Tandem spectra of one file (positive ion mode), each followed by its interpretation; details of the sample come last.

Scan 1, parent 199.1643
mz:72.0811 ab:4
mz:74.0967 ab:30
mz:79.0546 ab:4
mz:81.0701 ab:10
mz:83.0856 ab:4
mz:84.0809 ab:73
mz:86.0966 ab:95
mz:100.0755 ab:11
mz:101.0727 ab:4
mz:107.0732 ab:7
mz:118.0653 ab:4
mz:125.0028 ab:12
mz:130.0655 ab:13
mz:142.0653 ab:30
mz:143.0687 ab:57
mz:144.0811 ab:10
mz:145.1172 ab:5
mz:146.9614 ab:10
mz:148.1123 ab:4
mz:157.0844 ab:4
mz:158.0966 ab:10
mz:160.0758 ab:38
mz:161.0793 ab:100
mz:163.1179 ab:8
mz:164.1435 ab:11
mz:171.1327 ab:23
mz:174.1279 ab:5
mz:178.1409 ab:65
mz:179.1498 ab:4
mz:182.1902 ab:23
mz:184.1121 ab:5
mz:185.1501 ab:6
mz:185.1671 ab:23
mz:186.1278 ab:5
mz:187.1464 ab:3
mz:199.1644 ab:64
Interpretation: Losses from the precursor: C2H4 to 171.1327. Retention time: 522 s.

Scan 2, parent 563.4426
mz:70.0654 ab:7 C4H8N+
mz:72.0811 ab:4 C4H10N+
mz:79.0546 ab:2 C6H7+
mz:81.0701 ab:2 C6H9+
mz:83.0857 ab:2 C6H11+
mz:84.0445 ab:2 C4H6NO+
mz:84.0809 ab:8 C5H10N+
mz:86.0965 ab:39 C5H12N+
mz:93.0699 ab:4 C7H9+
mz:98.0966 ab:2 C6H12N+
mz:105.0705 ab:1
mz:110.0712 ab:3
mz:114.1026 ab:4
mz:116.0709 ab:1
mz:120.0810 ab:3 C8H10N+
mz:129.1024 ab:2 C6H13N2O+
mz:135.1172 ab:2 C10H15+
mz:147.0767 ab:1
mz:148.1120 ab:1
mz:184.1331 ab:1
mz:204.1387 ab:3 C13H18NO+
mz:220.2065 ab:1
mz:222.1494 ab:5 C13H20NO2+
mz:240.1958 ab:1
mz:244.0940 ab:1
mz:252.1972 ab:1
mz:288.2323 ab:2 C19H30NO+
mz:304.2257 ab:1
mz:306.2068 ab:1
mz:306.2422 ab:23 C19H32NO2+
mz:308.2570 ab:2
mz:391.3329 ab:10 C24H43N2O2+
mz:460.3405 ab:2
mz:478.3529 ab:21 C28H48NO5+ loss of C5H11N
mz:532.4365 ab:1
mz:563.4429 ab:100 C33H59N2O5+ precursor
Interpretation: Tentative composition C33H59N2O5+. Retention time: 523 s.

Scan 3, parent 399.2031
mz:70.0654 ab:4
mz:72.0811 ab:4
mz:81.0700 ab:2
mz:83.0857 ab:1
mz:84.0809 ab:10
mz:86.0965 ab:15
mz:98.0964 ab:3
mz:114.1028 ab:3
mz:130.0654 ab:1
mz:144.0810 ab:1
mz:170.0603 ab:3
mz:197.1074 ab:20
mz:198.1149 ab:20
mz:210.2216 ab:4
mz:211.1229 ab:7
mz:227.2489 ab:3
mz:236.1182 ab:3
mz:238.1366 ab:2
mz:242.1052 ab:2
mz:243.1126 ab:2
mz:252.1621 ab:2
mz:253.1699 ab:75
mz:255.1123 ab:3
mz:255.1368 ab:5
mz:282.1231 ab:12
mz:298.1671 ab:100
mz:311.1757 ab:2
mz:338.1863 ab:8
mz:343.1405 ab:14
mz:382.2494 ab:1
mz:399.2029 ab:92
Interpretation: Losses from the precursor: C4H8 to 343.1405. By mass alone: 86.0965 C5H12N+, 84.0809 C5H10N+. Often a marker: 86.0965 (leucine or isoleucine immonium); isomers are possible. Ranked ion formulas (unconfirmed): C21H27N4O4+, score 0.50. Retention time: 525 s.

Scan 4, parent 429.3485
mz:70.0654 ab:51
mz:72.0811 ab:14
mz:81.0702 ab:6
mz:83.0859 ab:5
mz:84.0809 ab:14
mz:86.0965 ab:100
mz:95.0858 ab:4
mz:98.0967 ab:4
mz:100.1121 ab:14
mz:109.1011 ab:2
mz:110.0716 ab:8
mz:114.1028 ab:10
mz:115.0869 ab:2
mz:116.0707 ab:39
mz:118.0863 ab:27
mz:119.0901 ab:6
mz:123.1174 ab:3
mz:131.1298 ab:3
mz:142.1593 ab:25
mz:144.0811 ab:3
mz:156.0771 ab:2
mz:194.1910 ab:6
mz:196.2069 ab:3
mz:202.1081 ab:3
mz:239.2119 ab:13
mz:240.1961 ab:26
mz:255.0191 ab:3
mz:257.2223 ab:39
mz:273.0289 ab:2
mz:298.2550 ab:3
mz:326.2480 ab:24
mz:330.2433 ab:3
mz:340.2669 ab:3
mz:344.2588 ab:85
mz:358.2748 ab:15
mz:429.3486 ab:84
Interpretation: By mass alone: 142.1593 C9H20N+, 118.0863 C5H12NO2+, 116.0707 C5H10NO2+, 114.1028 C5H12N3+, 100.1121 C6H14N+, 86.0965 C5H12N+, 84.0809 C5H10N+, 81.0702 C6H9+, 72.0811 C4H10N+, 70.0654 C4H8N+. Often a marker: 86.0965 (leucine or isoleucine immonium), 70.0654 (proline immonium); isomers are possible. Ranked ion formulas (unconfirmed): C27H45N2O2+, score 0.39. Retention time: 525 s.

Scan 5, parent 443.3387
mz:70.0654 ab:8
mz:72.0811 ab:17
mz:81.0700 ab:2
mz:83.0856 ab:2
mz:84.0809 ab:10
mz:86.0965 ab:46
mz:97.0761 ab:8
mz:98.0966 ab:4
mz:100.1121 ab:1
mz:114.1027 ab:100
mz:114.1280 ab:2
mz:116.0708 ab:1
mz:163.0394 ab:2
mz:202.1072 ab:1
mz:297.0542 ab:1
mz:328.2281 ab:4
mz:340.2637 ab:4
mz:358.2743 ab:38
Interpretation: Ranked ion formulas (unconfirmed): C26H43N4O2+, score 0.56. If right, neutral C26H42N4O2, [M+H]+. If C26H43N4O2+: main product ions: 358.2743 C23H36NO2+, 340.2637 C23H34NO+, 114.1027 C5H12N3+, 97.0761 C5H9N2+, 86.0965 C5H12N+, 84.0809 C5H10N+, 72.0811 C4H10N+, 70.0654 C4H8N+. Retention time: 525 s.

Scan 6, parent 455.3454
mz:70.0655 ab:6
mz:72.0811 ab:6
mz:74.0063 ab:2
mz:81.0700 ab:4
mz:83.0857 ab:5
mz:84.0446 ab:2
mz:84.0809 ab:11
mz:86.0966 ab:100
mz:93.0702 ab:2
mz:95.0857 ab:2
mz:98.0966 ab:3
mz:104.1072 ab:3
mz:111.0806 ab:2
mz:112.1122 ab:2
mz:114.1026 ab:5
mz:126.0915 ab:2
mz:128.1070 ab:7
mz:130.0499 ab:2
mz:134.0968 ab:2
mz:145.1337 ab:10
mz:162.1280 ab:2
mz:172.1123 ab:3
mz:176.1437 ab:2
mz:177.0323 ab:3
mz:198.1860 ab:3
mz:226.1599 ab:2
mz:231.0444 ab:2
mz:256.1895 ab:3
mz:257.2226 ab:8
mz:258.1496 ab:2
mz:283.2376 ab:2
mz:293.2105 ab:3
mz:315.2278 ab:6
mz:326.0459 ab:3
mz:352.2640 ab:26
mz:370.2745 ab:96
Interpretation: By mass alone: 145.1337 C7H17N2O+, 128.1070 C7H14NO+, 86.0966 C5H12N+, 84.0809 C5H10N+, 83.0857 C6H11+, 72.0811 C4H10N+, 70.0655 C4H8N+. Often a marker: 86.0966 (leucine or isoleucine immonium); isomers are possible. Retention time: 528 s.

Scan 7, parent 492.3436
mz:70.0654 ab:2
mz:72.0811 ab:1
mz:79.0545 ab:2
mz:81.0700 ab:5 C6H9+
mz:83.0856 ab:19 C6H11+
mz:84.0810 ab:2
mz:86.0965 ab:6 C5H12N+
mz:91.0541 ab:1
mz:93.0699 ab:4
mz:95.0604 ab:67 C5H7N2+
mz:95.0854 ab:3
mz:111.0550 ab:2
mz:111.0805 ab:6 C7H11O+
mz:113.0709 ab:92 C5H9N2O+
mz:114.1026 ab:2
mz:121.0651 ab:1
mz:121.1013 ab:1
mz:129.0911 ab:1
mz:157.0863 ab:1
mz:175.0967 ab:2
mz:251.1389 ab:12 C13H19N2O3+
mz:389.2801 ab:52 C23H37N2O3+
mz:405.2764 ab:1
mz:433.2697 ab:2
mz:447.3466 ab:1
mz:448.3535 ab:100 C26H46N3O3+ loss of CO2
mz:492.3432 ab:4 C27H46N3O5+ precursor
Interpretation: Tentative composition C27H46N3O5+. Retention time: 528 s.
Candidates for C27H45N3O5 [M+H]+, with the chance of each: CC(C)(C)OC(=O)CC(CCCC1CCCCC1)c1nc(C2CCCN2C(=O)OC(C)(C)C)no1, p=10%; not listed, p=90%

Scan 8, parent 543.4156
mz:70.0655 ab:4 C4H8N+
mz:72.0811 ab:6 C4H10N+
mz:81.0701 ab:2
mz:84.0809 ab:6 C5H10N+
mz:86.0965 ab:67 C5H12N+
mz:98.0964 ab:2
mz:110.0718 ab:1
mz:112.1120 ab:2
mz:114.1027 ab:9
mz:118.0859 ab:3
mz:129.1389 ab:3
mz:240.1379 ab:2
mz:246.1487 ab:2
mz:258.1482 ab:4 C16H20NO2+
mz:412.3211 ab:2
mz:422.3051 ab:2
mz:440.3160 ab:18 C28H42NO3+
mz:458.3266 ab:76 C28H44NO4+ loss of C5H11N
mz:472.3394 ab:2
mz:543.4158 ab:100 C33H55N2O4+ precursor
Interpretation: [M+H]+ of C33H54N2O4; best candidate, uncertain: CC(=O)OC1CC2CCC3C(CCC4(C)C3CC(N3CCCCC3)C4OC(C)=O)C2(C)CC1N1CCCCC1. Retention time: 531 s.
Candidates for C33H54N2O4 [M+H]+, with the chance of each: CC(=O)OC1CC2CCC3C(CCC4(C)C3CC(N3CCCCC3)C4OC(C)=O)C2(C)CC1N1CCCCC1, p=59%; CC(=O)OC1CCC2(C)C(CCC3C2CCC2(C)C3CC(N3CCCCC3)(N3CCCCC3)C2OC(C)=O)C1, p=14%; not listed, p=27%

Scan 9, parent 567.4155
mz:70.0655 ab:10 C4H8N+
mz:72.0811 ab:7 C4H10N+
mz:81.0701 ab:1
mz:83.0857 ab:4 C6H11+
mz:84.0444 ab:1
mz:84.0809 ab:9 C5H10N+
mz:86.0966 ab:41 C5H12N+
mz:91.0541 ab:1
mz:93.0699 ab:1
mz:98.0963 ab:2 C6H12N+
mz:103.1232 ab:1
mz:110.0713 ab:1
mz:114.1027 ab:8
mz:120.0805 ab:2 C8H10N+
mz:121.0646 ab:1
mz:129.1025 ab:1
mz:132.0804 ab:1
mz:136.0758 ab:5 C8H10NO+
mz:137.0791 ab:1
mz:148.1122 ab:1
mz:157.0646 ab:2 C11H9O+
mz:163.0390 ab:1
mz:175.0967 ab:1
mz:175.1120 ab:2 C12H15O+
mz:184.0753 ab:1
mz:198.0913 ab:1
mz:213.1276 ab:3 C15H17O+
mz:240.1390 ab:1
mz:254.1548 ab:5 C17H20NO+
mz:310.2139 ab:4
mz:312.1594 ab:1
mz:368.2211 ab:1
mz:464.3183 ab:3
mz:482.3268 ab:32 C30H44NO4+ loss of C5H11N
mz:495.3860 ab:1
mz:567.4161 ab:100 C35H55N2O4+ precursor
Interpretation: Tentative composition C35H55N2O4+. Retention time: 532 s.

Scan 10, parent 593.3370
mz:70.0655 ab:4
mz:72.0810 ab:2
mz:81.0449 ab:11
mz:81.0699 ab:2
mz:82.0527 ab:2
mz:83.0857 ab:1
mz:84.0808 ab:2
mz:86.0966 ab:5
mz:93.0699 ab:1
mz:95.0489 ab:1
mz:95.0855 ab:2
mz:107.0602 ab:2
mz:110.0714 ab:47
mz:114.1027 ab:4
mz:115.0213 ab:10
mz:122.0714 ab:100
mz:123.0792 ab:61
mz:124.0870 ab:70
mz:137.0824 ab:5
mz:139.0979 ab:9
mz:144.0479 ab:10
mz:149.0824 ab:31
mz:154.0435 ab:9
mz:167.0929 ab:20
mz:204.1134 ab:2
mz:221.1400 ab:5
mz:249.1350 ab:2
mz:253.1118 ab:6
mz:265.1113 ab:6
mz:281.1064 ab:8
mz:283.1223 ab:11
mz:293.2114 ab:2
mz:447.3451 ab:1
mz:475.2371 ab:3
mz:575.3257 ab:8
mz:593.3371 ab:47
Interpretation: By mass alone: 167.0929 C7H11N4O+, 149.0824 C7H9N4+, 139.0979 C6H11N4+, 124.0870 C6H10N3+, 122.0714 C6H8N3+, 110.0714 C5H8N3+, 86.0966 C5H12N+, 81.0449 C4H5N2+. Often a marker: 110.0714 (histidine immonium); isomers are possible. Ranked ion formulas (unconfirmed): C30H49N4O6S+, score 0.28. Retention time: 534 s.

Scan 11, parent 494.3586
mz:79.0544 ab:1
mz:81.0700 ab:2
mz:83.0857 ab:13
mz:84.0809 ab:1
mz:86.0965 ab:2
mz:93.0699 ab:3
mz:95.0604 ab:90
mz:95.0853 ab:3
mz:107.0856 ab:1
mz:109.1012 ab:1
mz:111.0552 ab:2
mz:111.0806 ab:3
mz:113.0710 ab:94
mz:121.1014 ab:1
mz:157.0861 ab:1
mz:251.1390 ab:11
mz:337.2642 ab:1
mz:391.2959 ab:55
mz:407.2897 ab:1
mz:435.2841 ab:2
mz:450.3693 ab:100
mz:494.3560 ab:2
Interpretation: Losses from the precursor: CO2 to 450.3693. Ranked ion formulas (unconfirmed): C27H48N3O5+, score 0.54. If right, neutral C27H47N3O5, [M+H]+. If C27H48N3O5+: fragments: 450.3693 C26H48N3O3+, 391.2959 C23H39N2O3+, 251.1390 C13H19N2O3+, 113.0710 C5H9N2O+, 95.0604 C5H7N2+, 83.0857 C6H11+. Retention time: 535 s.

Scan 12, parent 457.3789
mz:70.0655 ab:6 C4H8N+
mz:72.0811 ab:8 C4H10N+
mz:79.0546 ab:2
mz:81.0703 ab:3
mz:83.0856 ab:3
mz:84.0809 ab:9 C5H10N+
mz:86.0966 ab:93 C5H12N+
mz:95.0857 ab:2
mz:97.0761 ab:2
mz:98.0964 ab:3
mz:110.0710 ab:1
mz:114.1027 ab:10
mz:122.0712 ab:4
mz:123.1170 ab:2
mz:139.0982 ab:3
mz:172.1119 ab:4
mz:198.1289 ab:1
mz:212.1439 ab:2
mz:214.1595 ab:2
mz:240.1380 ab:2
mz:243.0878 ab:2
mz:258.1483 ab:2
mz:326.2847 ab:4
mz:330.1005 ab:3
mz:348.1098 ab:2
mz:354.2796 ab:31 C24H36NO+
mz:372.2902 ab:97 C24H38NO2+ loss of C5H11N
mz:439.1026 ab:3
mz:457.3797 ab:100 C29H49N2O2+ precursor
Interpretation: Likely formula C29H48N2O2 ([M+H]+, ion C29H49N2O2+). Retention time: 537 s.
Candidates for C29H48N2O2 [M+H]+, with the chance of each: CC12CCC3C(CCC4CC(O)C(N5CCCCC5)CC43C)C1CC(N1CCCCC1)C2=O, p=50%; CC12CCC3C(CCC4CC(O)(N5CCCCC5)C(N5CCCCC5)CC43C)C1CCC2=O, p=10%; CC12CCC3C(CCC4CC(O)CC(N5CCCCC5)(N5CCCCC5)C43C)C1CCC2=O, p=4%; not listed, p=36%

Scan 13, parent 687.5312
mz:70.0655 ab:1
mz:72.0811 ab:1
mz:83.0858 ab:2
mz:84.0810 ab:3 C5H10N+
mz:86.0966 ab:55 C5H12N+
mz:93.0701 ab:1
mz:120.0810 ab:1
mz:132.0810 ab:1
mz:144.0810 ab:1
mz:208.1333 ab:1
mz:214.1595 ab:1
mz:228.1384 ab:2
mz:232.1701 ab:1
mz:234.1487 ab:1
mz:242.1539 ab:1
mz:246.1487 ab:3 C15H20NO2+
mz:248.1638 ab:1
mz:258.1487 ab:1
mz:260.1650 ab:2
mz:262.1797 ab:1
mz:272.1648 ab:1
mz:276.1591 ab:1
mz:284.2363 ab:1
mz:290.1749 ab:1
mz:302.2478 ab:3 C20H32NO+
mz:312.2311 ab:1
mz:330.2429 ab:11 C21H32NO2+
mz:344.2594 ab:1
mz:348.2538 ab:10 C21H34NO3+
mz:360.2557 ab:1
mz:394.3099 ab:2
mz:412.3216 ab:7 C27H42NO2+
mz:430.3320 ab:38 C27H44NO3+
mz:515.4212 ab:24 C32H55N2O3+
mz:602.4420 ab:10 C36H60NO6+ loss of C5H11N
mz:687.5315 ab:100 C41H71N2O6+ precursor
Interpretation: Tentative composition C41H71N2O6+. Retention time: 537 s.

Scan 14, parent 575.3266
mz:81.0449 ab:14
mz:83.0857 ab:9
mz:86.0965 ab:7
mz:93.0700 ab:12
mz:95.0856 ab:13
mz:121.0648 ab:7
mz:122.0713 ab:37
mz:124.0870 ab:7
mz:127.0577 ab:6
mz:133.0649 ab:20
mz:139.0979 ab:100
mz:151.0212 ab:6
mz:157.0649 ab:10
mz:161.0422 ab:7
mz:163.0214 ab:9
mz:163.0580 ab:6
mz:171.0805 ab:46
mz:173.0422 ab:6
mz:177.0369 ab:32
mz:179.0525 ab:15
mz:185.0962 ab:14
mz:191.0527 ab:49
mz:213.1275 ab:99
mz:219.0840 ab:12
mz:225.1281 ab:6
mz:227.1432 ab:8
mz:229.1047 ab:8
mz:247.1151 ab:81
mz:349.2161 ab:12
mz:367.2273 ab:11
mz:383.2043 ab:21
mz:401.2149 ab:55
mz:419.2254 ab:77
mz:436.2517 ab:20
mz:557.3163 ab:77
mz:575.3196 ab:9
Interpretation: Losses from the precursor: H2O to 557.3163. By mass alone: 139.0979 C6H11N4+, 124.0870 C6H10N3+, 122.0713 C6H8N3+, 121.0648 C8H9O+, 95.0856 C7H11+, 93.0700 C7H9+, 86.0965 C5H12N+, 83.0857 C6H11+, 81.0449 C4H5N2+. Ranked ion formulas (unconfirmed): C30H47N4O5S+, score 0.34. Retention time: 538 s.

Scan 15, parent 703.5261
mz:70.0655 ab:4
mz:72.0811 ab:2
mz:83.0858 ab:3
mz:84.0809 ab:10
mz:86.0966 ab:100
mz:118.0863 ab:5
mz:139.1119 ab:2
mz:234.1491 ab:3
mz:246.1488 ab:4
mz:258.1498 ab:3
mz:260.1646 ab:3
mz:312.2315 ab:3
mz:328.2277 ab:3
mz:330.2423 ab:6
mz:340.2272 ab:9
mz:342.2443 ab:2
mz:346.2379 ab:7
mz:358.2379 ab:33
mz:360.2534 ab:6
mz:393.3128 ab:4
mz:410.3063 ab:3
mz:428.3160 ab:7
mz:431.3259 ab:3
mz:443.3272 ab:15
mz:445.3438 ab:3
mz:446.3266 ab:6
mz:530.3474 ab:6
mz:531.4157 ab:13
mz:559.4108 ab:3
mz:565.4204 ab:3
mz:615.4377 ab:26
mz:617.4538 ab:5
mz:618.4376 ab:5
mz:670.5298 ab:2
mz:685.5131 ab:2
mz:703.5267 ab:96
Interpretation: Ranked ion formulas (unconfirmed): C41H71N2O7+, score 0.81. If right, neutral C41H70N2O7, [M+H]+. If C41H71N2O7+: main product ions: 618.4376 C36H60NO7+, 617.4538 C36H61N2O6+, 615.4377 C36H59N2O6+, 531.4157 C32H55N2O4+, 530.3474 C31H48NO6+, 446.3266 C27H44NO4+, 443.3272 C27H43N2O3+, 428.3160 C27H42NO3+, 393.3128 C23H41N2O3+, 360.2534 C22H34NO3+, 358.2379 C22H32NO3+, 346.2379 C21H32NO3+, 340.2272 C22H30NO2+, 330.2423 C21H32NO2+, 118.0863 C5H12NO2+, 86.0966 C5H12N+, 84.0809 C5H10N+, 70.0655 C4H8N+. Retention time: 539 s.

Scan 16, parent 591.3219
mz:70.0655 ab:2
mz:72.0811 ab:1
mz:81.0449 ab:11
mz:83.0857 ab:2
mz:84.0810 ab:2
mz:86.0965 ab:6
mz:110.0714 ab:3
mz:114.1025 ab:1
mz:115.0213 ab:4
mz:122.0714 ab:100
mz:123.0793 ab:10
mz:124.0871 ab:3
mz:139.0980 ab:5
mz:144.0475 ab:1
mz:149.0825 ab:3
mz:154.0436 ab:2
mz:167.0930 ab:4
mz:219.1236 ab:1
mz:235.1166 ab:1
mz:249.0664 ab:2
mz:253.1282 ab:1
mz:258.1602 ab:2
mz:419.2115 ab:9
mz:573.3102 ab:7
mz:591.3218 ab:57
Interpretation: By mass alone: 139.0980 C6H11N4+, 122.0714 C6H8N3+, 86.0965 C5H12N+, 81.0449 C4H5N2+. Ranked ion formulas (unconfirmed): C30H47N4O6S+, score 0.17. Retention time: 540 s.

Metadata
Organism or sample type: Ampelomyces
Acquired on: Q Exactive
Study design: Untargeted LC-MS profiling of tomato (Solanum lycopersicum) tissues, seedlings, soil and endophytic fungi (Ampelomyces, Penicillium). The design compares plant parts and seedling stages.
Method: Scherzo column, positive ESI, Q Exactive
Time: 24 h
Material: fungal Mycelia
Extract: methanol-water (1:1)
Title: Tomato Endophyte Positive Mode
Repository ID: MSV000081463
